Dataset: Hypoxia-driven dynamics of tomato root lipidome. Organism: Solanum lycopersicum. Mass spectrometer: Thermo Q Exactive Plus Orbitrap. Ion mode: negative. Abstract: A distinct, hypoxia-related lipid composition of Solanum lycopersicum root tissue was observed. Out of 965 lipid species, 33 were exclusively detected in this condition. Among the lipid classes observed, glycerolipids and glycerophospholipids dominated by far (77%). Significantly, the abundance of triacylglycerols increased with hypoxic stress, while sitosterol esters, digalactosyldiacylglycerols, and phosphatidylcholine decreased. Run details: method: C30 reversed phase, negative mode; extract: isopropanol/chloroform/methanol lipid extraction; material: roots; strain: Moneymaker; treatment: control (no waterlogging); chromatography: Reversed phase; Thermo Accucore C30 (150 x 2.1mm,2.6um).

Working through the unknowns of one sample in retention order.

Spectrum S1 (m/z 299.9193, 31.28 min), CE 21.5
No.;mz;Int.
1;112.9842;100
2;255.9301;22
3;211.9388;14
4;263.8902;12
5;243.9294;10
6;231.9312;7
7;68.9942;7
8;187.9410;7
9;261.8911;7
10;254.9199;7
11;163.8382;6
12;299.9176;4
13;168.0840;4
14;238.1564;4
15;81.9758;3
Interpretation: Likely inorganic or metal-containing ion.

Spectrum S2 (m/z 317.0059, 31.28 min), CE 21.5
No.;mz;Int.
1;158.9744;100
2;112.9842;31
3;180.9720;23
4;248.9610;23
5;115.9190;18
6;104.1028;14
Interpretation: Likely inorganic or metal-containing ion.

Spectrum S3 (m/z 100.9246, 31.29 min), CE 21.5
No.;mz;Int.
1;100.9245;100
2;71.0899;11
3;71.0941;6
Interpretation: Likely inorganic or metal-containing ion. A better scan would help confirm this. The spectrum may be mixed.

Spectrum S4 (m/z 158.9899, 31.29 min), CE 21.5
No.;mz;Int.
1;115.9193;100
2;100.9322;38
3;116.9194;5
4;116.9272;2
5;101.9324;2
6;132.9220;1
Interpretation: Likely inorganic or metal-containing ion. The spectrum may be mixed.

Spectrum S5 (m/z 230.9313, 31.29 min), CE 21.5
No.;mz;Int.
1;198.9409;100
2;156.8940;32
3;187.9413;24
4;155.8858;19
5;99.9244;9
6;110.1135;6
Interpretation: Likely inorganic or metal-containing ion.

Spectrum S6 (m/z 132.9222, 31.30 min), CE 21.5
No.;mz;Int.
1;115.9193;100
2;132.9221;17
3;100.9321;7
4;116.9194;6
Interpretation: Likely inorganic or metal-containing ion. A better scan would help confirm this.

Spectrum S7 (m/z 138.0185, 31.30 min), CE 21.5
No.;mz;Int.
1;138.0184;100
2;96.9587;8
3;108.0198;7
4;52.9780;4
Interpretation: Likely inorganic or metal-containing ion. A better scan would help confirm this.

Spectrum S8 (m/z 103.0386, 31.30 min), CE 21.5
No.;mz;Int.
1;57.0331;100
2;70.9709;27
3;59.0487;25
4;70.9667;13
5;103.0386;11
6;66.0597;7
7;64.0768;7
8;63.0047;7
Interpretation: Precursor loses CO2 to 59.0487, CH2O2 to 57.0331.

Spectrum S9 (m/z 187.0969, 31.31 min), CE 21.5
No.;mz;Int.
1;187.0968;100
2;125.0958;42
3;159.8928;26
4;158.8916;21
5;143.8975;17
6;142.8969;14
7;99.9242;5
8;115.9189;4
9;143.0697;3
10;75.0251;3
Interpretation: Likely inorganic or metal-containing ion. A better scan would help confirm this.

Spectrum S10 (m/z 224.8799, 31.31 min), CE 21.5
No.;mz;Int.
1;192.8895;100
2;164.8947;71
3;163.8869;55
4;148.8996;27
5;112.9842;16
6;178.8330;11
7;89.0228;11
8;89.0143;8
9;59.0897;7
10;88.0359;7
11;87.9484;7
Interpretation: Likely inorganic or metal-containing ion.

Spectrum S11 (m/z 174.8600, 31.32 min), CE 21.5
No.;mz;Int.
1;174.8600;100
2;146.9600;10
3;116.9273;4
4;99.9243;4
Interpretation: Likely inorganic or metal-containing ion.

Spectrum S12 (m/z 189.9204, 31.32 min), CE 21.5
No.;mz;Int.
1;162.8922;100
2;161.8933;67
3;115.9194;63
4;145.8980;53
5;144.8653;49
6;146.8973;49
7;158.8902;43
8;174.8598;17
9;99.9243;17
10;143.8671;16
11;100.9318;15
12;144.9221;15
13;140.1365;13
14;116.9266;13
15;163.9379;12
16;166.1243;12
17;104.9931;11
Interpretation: Likely inorganic or metal-containing ion.

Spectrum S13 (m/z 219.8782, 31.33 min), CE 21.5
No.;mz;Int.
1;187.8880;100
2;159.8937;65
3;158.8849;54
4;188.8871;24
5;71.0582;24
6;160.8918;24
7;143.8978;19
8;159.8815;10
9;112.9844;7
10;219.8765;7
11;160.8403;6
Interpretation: Likely inorganic or metal-containing ion.

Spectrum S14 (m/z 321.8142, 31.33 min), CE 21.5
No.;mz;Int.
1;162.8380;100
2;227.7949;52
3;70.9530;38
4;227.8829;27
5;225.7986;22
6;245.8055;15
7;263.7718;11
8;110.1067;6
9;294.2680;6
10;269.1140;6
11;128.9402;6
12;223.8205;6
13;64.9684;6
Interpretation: Likely inorganic or metal-containing ion.

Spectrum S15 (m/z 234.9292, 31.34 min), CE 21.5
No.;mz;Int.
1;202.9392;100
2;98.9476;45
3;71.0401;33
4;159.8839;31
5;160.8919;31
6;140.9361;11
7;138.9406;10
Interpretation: Likely inorganic or metal-containing ion.

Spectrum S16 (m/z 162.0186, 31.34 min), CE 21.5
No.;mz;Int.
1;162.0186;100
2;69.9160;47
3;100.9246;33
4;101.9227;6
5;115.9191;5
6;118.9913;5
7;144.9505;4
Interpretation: Likely inorganic or metal-containing ion.

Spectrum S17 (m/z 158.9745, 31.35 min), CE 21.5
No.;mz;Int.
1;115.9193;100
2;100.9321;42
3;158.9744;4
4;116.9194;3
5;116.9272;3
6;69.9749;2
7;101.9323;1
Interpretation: Likely inorganic or metal-containing ion.

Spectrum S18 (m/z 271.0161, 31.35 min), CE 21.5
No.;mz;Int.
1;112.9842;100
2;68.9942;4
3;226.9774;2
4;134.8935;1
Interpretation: Likely inorganic or metal-containing ion.

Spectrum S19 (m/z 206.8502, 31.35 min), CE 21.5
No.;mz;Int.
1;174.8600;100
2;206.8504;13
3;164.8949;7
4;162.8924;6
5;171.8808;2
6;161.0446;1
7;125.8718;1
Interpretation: Likely inorganic or metal-containing ion.

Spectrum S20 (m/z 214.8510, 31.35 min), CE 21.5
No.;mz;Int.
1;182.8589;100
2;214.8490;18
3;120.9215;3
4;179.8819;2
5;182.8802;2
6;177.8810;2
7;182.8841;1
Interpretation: Likely inorganic or metal-containing ion. A better scan would help confirm this. The spectrum may be mixed.

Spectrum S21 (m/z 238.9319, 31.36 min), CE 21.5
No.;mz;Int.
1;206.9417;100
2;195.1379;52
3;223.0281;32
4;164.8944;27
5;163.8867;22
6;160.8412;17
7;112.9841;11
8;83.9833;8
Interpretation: Likely inorganic or metal-containing ion.

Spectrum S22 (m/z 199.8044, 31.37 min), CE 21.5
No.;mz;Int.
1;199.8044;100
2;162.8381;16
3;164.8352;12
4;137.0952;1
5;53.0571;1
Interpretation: Likely inorganic or metal-containing ion.

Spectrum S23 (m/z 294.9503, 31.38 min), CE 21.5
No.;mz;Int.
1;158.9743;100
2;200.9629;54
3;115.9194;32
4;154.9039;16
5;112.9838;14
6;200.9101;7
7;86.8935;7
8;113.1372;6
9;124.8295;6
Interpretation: Likely inorganic or metal-containing ion.

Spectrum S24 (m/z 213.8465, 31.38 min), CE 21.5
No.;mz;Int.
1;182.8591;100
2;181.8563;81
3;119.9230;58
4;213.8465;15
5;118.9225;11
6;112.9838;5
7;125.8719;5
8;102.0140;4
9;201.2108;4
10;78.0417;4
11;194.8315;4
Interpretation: Likely inorganic or metal-containing ion. The spectrum may be mixed.

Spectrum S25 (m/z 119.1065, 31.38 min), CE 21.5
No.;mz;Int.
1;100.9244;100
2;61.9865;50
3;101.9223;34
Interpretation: Likely inorganic or metal-containing ion. A better scan would help confirm this. The spectrum may be mixed.
